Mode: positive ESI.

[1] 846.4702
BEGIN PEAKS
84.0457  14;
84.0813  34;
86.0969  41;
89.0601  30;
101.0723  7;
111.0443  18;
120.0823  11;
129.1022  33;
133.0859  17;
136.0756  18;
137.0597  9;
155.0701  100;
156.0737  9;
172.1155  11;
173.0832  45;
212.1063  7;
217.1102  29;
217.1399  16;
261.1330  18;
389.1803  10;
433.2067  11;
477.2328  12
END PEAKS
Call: Tentative composition C38H72NO19+. RT = 4.5 min.
Peaks: m/z 89.0601 C4H9O2+; m/z 111.0443 C6H7O2+; m/z 137.0597 C8H9O2+; m/z 212.1063 C14H14NO+; m/z 261.1330 C12H21O6+; m/z 477.2328 C22H37O11+

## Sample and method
Source: Homo sapiens
MS platform: Q Exactive
Study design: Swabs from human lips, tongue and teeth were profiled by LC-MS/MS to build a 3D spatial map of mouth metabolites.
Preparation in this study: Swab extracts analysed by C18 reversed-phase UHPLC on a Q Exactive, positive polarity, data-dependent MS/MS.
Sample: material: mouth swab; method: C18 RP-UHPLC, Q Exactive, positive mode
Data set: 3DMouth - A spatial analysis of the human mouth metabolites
